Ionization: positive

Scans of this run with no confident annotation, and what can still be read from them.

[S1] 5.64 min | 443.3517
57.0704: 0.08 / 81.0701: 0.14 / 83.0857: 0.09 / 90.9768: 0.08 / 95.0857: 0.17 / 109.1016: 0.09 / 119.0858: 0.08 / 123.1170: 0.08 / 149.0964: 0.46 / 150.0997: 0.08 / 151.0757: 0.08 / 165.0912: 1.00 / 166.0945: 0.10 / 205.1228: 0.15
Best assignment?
Ion formula C29H47O3+; adduct and structure open. Class: Prenol lipids. This scan alone may not settle the call.
Peaks: 205.1228 C13H17O2+ | 165.0912 C10H13O2+ | 151.0757 C9H11O2+ | 149.0964 C10H13O+ | 123.1170 C9H15+ | 119.0858 C9H11+ | 109.1016 C8H13+ | 95.0857 C7H11+ | 83.0857 C6H11+ | 81.0701 C6H9+ | 57.0704 C4H9+
Candidates, with the chance of each: CC(C)=CCCC(C)=CCCC(C)=CCCC(C)(O)CCc1c(C)c(O)c(C)c(C)c1O as [M+H]+ 0.12 | CC(C)=CCCC(C)=CCCC(C)=CCCC(C)(O)CCc1c(C)c(C)c(O)c(O)c1C as [M+H]+ 0.10 | 13'-carboxy-alpha-tocopherol, Cc1c(C)c2c(c(C)c1O)CCC(C)(CCCC(C)CCCC(C)CCCC(C)C(=O)O)O2 as [M+H-H2O]+ 0.06 | CCC(C)=CCCC(C)=CCCC(C)=CCC(C)(O)CCc1c(C)c(O)c(C)c(C)c1O as [M+H]+ 0.04 | none of these 0.68

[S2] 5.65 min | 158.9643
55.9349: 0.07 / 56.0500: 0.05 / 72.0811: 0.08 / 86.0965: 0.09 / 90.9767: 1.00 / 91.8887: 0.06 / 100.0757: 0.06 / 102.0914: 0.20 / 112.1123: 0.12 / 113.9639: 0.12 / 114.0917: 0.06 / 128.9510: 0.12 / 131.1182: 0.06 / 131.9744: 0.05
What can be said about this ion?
Reads as inorganic or metal-containing ion. This scan alone may not settle the call.

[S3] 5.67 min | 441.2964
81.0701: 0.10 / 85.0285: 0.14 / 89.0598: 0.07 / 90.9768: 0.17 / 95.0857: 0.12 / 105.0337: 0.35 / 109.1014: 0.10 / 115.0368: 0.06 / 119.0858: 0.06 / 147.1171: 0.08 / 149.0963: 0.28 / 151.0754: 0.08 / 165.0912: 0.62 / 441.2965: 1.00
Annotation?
Tentative composition C26H42NaO4+.
Peaks: 441.2965 C26H42NaO4+ (precursor) | 165.0912 C10H13O2+ | 151.0754 C9H11O2+ | 149.0963 C10H13O+ | 147.1171 C11H15+ | 119.0858 C9H11+ | 115.0368 C3H8NaO3+ | 109.1014 C8H13+ | 105.0337 C7H5O+ | 95.0857 C7H11+ | 85.0285 C4H5O2+ | 81.0701 C6H9+
Candidates for C26H42O4 [M+Na]+, with the chance of each: 11'-Carboxy-alpha-chromanol, Cc1c(C)c2c(c(C)c1O)CCC(C)(CCCC(C)CCCC(C)CCC(=O)O)O2 0.28 | Cc1c(C)c2c(c(C)c1OCOCO)CCC(C)(C=CCC(C)CCCC(C)C)O2 0.11 | none of these 0.61

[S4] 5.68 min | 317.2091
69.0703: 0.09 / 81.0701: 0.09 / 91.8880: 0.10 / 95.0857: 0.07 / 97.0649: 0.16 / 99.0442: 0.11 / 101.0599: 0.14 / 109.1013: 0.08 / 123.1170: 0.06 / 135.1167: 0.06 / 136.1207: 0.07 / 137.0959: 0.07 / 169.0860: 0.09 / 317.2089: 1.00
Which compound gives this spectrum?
Ion C18H30NaO3+, likely [M+Na]+ of C18H30O3; structure open. This scan alone may not settle the call.
Peaks: 317.2089 C18H30NaO3+ (precursor) | 169.0860 C9H13O3+ | 137.0959 C9H13O+ | 135.1167 C10H15+ | 123.1170 C9H15+ | 109.1013 C8H13+ | 101.0599 C5H9O2+ | 99.0442 C5H7O2+ | 97.0649 C6H9O+ | 95.0857 C7H11+ | 81.0701 C6H9+ | 69.0703 C5H9+

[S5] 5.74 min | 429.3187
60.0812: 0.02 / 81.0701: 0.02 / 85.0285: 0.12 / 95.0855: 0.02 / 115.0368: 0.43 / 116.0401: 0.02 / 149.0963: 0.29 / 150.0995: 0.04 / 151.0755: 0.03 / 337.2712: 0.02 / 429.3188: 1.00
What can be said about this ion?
Ion C22H46NaO6+, likely [M+Na]+ of C22H46O6; structure open.
Peaks: 429.3188 C22H46NaO6+ (precursor) | 337.2712 C19H38NaO3+ | 151.0755 C9H11O2+ | 149.0963 C10H13O+ | 115.0368 C3H8NaO3+ | 85.0285 C4H5O2+ | 81.0701 C6H9+

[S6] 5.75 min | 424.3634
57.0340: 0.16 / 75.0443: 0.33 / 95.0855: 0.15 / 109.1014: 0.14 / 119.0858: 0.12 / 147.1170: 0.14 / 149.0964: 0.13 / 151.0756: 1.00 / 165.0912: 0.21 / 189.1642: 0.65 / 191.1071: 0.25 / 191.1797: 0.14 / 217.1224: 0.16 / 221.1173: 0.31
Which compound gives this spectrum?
Ion C22H50NO6+, likely [M+NH4]+ of C22H46O6; structure open. This scan alone may not settle the call.
Peaks: 191.1797 C14H23+ | 189.1642 C14H21+ | 165.0912 C10H13O2+ | 151.0756 C9H11O2+ | 149.0964 C10H13O+ | 147.1170 C11H15+ | 119.0858 C9H11+ | 109.1014 C8H13+ | 95.0855 C7H11+ | 75.0443 C3H7O2+ | 57.0340 C3H5O+
Candidates for C22H46O6 [M+NH4]+, with the chance of each: 3-[16-(2,3-dihydroxypropoxy)hexadecoxy]propane-1,2-diol, OCC(O)COCCCCCCCCCCCCCCCCOCC(O)CO 0.19 | none of these 0.81

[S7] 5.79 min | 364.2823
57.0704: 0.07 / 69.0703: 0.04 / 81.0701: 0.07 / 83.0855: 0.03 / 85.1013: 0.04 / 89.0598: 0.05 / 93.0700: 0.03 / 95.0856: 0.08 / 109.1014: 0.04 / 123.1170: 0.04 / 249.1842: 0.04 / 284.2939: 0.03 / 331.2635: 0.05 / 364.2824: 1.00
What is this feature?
Likely N-octadecanoyl-glycine, CCCCCCCCCCCCCCCCCC(=O)NCC(=O)O or a close isomer (C20H39NO3, [M+Na]+). Another ion of the same compound would help confirm this.
Peaks: 364.2824 C20H39NNaO3+ (precursor) | 123.1170 C9H15+ | 109.1014 C8H13+ | 95.0856 C7H11+ | 93.0700 C7H9+ | 85.1013 C6H13+ | 83.0855 C6H11+ | 81.0701 C6H9+ | 69.0703 C5H9+ | 57.0704 C4H9+

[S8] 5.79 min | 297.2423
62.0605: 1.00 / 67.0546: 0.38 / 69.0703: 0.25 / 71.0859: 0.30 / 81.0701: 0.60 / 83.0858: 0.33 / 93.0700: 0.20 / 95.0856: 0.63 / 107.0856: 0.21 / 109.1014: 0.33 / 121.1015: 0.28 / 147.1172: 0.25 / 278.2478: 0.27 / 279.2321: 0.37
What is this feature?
Ion formula C18H33O3+; adduct and structure open.
Peaks: 279.2321 C18H31O2+ | 147.1172 C11H15+ | 121.1015 C9H13+ | 109.1014 C8H13+ | 107.0856 C8H11+ | 95.0856 C7H11+ | 93.0700 C7H9+ | 83.0858 C6H11+ | 81.0701 C6H9+ | 71.0859 C5H11+ | 69.0703 C5H9+ | 67.0546 C5H7+

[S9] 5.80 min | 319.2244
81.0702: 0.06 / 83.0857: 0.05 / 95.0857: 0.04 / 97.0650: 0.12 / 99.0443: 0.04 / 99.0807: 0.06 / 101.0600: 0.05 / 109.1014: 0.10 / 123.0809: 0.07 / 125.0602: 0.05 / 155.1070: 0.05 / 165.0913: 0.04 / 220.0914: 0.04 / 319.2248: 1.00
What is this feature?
Tentative composition C18H32NaO3+. This scan alone may not settle the call.
Peaks: 319.2248 C18H32NaO3+ (precursor) | 165.0913 C10H13O2+ | 155.1070 C9H15O2+ | 125.0602 C7H9O2+ | 123.0809 C8H11O+ | 109.1014 C8H13+ | 101.0600 C5H9O2+ | 99.0807 C6H11O+ | 99.0443 C5H7O2+ | 97.0650 C6H9O+ | 95.0857 C7H11+ | 83.0857 C6H11+ | 81.0702 C6H9+

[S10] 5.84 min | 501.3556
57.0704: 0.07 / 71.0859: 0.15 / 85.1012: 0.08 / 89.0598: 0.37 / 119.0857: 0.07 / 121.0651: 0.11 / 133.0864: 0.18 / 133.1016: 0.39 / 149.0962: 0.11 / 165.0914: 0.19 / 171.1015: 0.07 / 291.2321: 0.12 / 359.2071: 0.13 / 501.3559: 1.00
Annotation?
Ion C29H50NaO5+, likely [M+Na]+ of C29H50O5; structure open. Class: Prenol lipids. Another ion of the same compound would help confirm this.
Peaks: 501.3559 C29H50NaO5+ (precursor) | 291.2321 C19H31O2+ | 171.1015 C9H15O3+ | 165.0914 C10H13O2+ | 149.0962 C10H13O+ | 133.1016 C10H13+ | 121.0651 C8H9O+ | 119.0857 C9H11+ | 85.1012 C6H13+ | 71.0859 C5H11+ | 57.0704 C4H9+

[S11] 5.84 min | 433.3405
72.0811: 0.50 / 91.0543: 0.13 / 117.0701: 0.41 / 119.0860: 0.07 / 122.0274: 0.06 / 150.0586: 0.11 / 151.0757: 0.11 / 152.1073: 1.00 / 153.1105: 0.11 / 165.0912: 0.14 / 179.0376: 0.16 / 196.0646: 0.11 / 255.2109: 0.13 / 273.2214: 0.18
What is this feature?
By mass alone: 152.1073 C9H14NO+, 151.0757 C9H11O2+, 119.0860 C9H11+, 117.0701 C9H9+, 91.0543 C7H7+, 72.0811 C4H10N+. No confident formula. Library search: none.

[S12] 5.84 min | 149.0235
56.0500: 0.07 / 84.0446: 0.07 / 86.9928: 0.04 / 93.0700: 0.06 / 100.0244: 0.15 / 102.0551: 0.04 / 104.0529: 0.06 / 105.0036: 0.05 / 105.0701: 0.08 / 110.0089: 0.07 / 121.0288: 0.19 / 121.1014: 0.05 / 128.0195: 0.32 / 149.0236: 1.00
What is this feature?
Ion formula C8H5O3+; adduct and structure open. This scan alone may not settle the call.

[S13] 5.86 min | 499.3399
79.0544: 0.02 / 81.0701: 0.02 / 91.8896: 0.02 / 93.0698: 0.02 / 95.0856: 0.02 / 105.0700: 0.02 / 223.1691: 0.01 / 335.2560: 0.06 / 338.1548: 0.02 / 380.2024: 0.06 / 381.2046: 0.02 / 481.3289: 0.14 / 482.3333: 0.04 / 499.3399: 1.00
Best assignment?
Tentative composition C29H48NaO5+.
Peaks: 499.3399 C29H48NaO5+ (precursor) | 481.3289 C29H46NaO4+ | 335.2560 C19H36NaO3+ | 223.1691 C14H23O2+ | 105.0700 C8H9+ | 95.0856 C7H11+ | 93.0698 C7H9+ | 81.0701 C6H9+ | 79.0544 C6H7+

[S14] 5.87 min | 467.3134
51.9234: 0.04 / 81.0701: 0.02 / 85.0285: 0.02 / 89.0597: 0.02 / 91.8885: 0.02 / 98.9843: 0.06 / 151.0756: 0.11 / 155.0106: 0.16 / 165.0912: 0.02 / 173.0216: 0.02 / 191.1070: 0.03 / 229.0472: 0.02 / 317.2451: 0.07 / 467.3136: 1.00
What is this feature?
Tentative composition C28H44NaO4+.
Peaks: 467.3136 C28H44NaO4+ (precursor) | 317.2451 C19H34NaO2+ | 229.0472 C11H10NaO4+ | 191.1070 C12H15O2+ | 173.0216 C8H6NaO3+ | 165.0912 C10H13O2+ | 151.0756 C9H11O2+ | 85.0285 C4H5O2+ | 81.0701 C6H9+

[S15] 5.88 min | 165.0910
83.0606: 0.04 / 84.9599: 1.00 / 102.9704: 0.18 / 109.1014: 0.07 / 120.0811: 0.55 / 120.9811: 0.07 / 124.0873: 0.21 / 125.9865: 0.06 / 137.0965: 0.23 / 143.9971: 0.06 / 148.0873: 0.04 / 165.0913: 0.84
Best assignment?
Losses from the precursor: CO to 137.0965. By mass alone: 137.0965 C9H13O+, 124.0873 C6H10N3+, 120.0811 C8H10N+, 109.1014 C8H13+. Possible markers: 120.0811 (phenylalanine immonium). No confident formula. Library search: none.

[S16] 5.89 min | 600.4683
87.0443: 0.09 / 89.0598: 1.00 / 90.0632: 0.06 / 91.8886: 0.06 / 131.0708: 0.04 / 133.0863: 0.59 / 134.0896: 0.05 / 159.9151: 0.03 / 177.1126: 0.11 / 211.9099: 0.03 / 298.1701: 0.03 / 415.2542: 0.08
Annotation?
Likely Polidocanol, CCCCCCCCCCCCOCCOCCOCCOCCOCCOCCOCCOCCOCCO or a close isomer (C30H62O10, [M+NH4]+). Class: Organooxygen compounds.
Peaks: 415.2542 C18H39O10+ | 177.1126 C8H17O4+ | 133.0863 C6H13O3+ | 89.0598 C4H9O2+ | 87.0443 C4H7O2+
Candidates for C30H62O10 [M+NH4]+, with the chance of each: Polidocanol, CCCCCCCCCCCCOCCOCCOCCOCCOCCOCCOCCOCCOCCO 0.85 | none of these 0.15

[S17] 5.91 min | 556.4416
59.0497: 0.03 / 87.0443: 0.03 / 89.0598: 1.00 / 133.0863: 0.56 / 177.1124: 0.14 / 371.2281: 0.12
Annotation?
Likely Octaethylene glycol monododecyl ether, CCCCCCCCCCCCOCCOCCOCCOCCOCCOCCOCCOCCO or a close isomer (C28H58O9, [M+NH4]+). Class: Organooxygen compounds.
Peaks: 371.2281 C16H35O9+ | 177.1124 C8H17O4+ | 133.0863 C6H13O3+ | 89.0598 C4H9O2+
Candidates for C28H58O9 [M+NH4]+, with the chance of each: Octaethylene glycol monododecyl ether, CCCCCCCCCCCCOCCOCCOCCOCCOCCOCCOCCOCCO 0.73 | none of these 0.27

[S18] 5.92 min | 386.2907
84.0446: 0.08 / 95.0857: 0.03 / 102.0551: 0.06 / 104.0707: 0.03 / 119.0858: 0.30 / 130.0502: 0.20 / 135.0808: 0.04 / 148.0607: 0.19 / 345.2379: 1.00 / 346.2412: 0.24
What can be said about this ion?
Ion formula C21H40NO5+; adduct and structure open. Much of the strong signal is not assigned to this ion.

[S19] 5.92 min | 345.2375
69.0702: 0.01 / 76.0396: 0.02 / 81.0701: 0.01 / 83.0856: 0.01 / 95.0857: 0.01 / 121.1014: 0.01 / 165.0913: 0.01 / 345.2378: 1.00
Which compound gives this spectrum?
Candidate ion formulas, none certain: C17H33N2O5+ (100% of fragment height). Top candidate: [M+H]+ of C17H32N2O5. Under C17H33N2O5+: assigned ions: 165.0913 C10H13O2+, 121.1014 C9H13+, 95.0857 C7H11+, 83.0856 C6H11+, 81.0701 C6H9+, 76.0396 C2H6NO2+, 69.0702 C5H9+. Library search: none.

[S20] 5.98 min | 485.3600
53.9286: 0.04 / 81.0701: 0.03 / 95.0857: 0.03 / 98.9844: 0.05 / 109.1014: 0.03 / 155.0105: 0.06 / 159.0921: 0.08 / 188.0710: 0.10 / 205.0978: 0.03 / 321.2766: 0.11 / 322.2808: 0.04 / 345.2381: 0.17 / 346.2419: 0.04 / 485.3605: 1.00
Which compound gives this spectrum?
Ion formula C29H50NaO4+; adduct and structure open. Another ion of the same compound would help confirm this.

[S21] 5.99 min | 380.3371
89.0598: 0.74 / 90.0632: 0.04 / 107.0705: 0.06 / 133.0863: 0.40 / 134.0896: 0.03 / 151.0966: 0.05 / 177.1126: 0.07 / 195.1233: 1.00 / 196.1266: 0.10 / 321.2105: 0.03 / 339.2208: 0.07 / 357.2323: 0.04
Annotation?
Tentatively 3,6,9,12-Tetraoxatetracosan-1-ol, CCCCCCCCCCCCOCCOCCOCCOCCO or a related isomer (C20H42O5, [M+NH4]+). Class: Organooxygen compounds.
Peaks: 195.1233 C8H19O5+ | 151.0966 C6H15O4+ | 107.0705 C4H11O3+
Candidates for C20H42O5 [M+NH4]+, with the chance of each: 3,6,9,12-Tetraoxatetracosan-1-ol, CCCCCCCCCCCCOCCOCCOCCOCCO 0.69 | 2-[2-[2-(2-dodecan-2-yloxyethoxy)ethoxy]ethoxy]ethanol, CCCCCCCCCCC(C)OCCOCCOCCOCCO 0.09 | 2-[2-[2-(2-dodecan-3-yloxyethoxy)ethoxy]ethoxy]ethanol, CCCCCCCCCC(CC)OCCOCCOCCOCCO 0.06 | none of these 0.16

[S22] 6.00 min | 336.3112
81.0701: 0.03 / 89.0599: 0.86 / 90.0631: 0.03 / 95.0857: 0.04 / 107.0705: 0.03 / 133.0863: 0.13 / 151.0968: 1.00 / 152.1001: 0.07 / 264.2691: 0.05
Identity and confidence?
Likely Triethylene Glycol Monododecyl Ether, CCCCCCCCCCCCOCCOCCOCCO or a close isomer (C18H38O4, [M+NH4]+). Class: Organooxygen compounds.
Peaks: 264.2691 C18H34N+ | 151.0968 C6H15O4+ | 95.0857 C7H11+
Candidates for C18H38O4 [M+NH4]+, with the chance of each: Triethylene Glycol Monododecyl Ether, CCCCCCCCCCCCOCCOCCOCCO 0.77 | 2-[2-(2-dodecan-2-yloxyethoxy)ethoxy]ethanol, CCCCCCCCCCC(C)OCCOCCOCCO 0.05 | 2-[2-(2-dodecan-3-yloxyethoxy)ethoxy]ethanol, CCCCCCCCCC(CC)OCCOCCOCCO 0.04 | none of these 0.14

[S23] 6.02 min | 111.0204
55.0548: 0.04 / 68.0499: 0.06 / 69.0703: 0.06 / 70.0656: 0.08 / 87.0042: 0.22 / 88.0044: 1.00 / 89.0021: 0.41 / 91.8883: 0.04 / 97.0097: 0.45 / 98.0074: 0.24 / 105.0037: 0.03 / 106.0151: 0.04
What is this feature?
No confident formula. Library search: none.

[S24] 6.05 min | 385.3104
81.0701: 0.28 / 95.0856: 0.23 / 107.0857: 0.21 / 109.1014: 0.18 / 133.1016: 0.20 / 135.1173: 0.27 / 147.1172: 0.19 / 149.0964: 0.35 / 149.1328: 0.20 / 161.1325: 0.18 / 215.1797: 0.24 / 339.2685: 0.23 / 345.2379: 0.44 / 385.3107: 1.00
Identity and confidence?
Ion formula C26H41O2+; adduct and structure open. Class: Steroids and steroid derivatives.
Peaks: 385.3107 C26H41O2+ (precursor) | 339.2685 C24H35O+ | 215.1797 C16H23+ | 161.1325 C12H17+ | 149.1328 C11H17+ | 149.0964 C10H13O+ | 147.1172 C11H15+ | 135.1173 C10H15+ | 133.1016 C10H13+ | 109.1014 C8H13+ | 107.0857 C8H11+ | 95.0856 C7H11+ | 81.0701 C6H9+

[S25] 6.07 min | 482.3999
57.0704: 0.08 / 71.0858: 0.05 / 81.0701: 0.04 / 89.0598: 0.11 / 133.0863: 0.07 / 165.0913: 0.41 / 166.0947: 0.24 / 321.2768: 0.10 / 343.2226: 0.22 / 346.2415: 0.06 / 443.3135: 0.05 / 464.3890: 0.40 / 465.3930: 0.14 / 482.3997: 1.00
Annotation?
Tentative composition C32H52NO2+. Another ion of the same compound would help confirm this.
Peaks: 482.3997 C32H52NO2+ (precursor) | 464.3890 C32H50NO+ | 165.0913 C10H13O2+ | 81.0701 C6H9+ | 71.0858 C5H11+ | 57.0704 C4H9+

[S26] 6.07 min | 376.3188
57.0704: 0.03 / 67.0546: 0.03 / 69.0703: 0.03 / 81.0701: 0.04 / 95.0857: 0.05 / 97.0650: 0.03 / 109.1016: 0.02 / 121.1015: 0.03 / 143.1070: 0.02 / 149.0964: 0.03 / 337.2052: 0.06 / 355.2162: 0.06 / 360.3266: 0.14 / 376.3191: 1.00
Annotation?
By mass alone: 149.0964 C10H13O+, 143.1070 C8H15O2+, 121.1015 C9H13+, 109.1016 C8H13+, 97.0650 C6H9O+, 95.0857 C7H11+, 81.0701 C6H9+, 69.0703 C5H9+, 67.0546 C5H7+, 57.0704 C4H9+. No confident formula. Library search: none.

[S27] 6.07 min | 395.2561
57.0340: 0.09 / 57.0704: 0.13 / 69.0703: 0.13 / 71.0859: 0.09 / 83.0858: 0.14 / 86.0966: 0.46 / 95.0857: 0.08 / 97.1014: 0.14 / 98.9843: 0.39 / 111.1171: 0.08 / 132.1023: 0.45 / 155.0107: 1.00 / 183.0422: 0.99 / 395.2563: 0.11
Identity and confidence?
By mass alone: 132.1023 C6H14NO2+, 111.1171 C8H15+, 97.1014 C7H13+, 95.0857 C7H11+, 86.0966 C5H12N+, 83.0858 C6H11+, 71.0859 C5H11+, 69.0703 C5H9+, 57.0704 C4H9+, 57.0340 C3H5O+. Possible markers: 86.0966 (leucine or isoleucine immonium). No confident formula. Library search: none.

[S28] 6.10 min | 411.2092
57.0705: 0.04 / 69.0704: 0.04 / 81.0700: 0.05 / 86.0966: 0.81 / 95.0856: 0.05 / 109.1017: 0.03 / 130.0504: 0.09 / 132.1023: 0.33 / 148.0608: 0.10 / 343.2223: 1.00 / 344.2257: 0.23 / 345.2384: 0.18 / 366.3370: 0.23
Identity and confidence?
By mass alone: 148.0608 C5H10NO4+, 132.1023 C6H14NO2+, 130.0504 C5H8NO3+, 86.0966 C5H12N+. Possible markers: 86.0966 (leucine or isoleucine immonium). No confident formula. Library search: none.

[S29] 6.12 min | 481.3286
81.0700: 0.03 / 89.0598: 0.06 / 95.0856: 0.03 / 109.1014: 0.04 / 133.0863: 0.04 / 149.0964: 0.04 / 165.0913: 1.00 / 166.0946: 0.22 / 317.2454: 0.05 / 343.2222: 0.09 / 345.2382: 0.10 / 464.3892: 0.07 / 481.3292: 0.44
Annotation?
Tentative composition C29H46NaO4+.
Peaks: 481.3292 C29H46NaO4+ (precursor) | 317.2454 C19H34NaO2+ | 165.0913 C10H13O2+ | 149.0964 C10H13O+
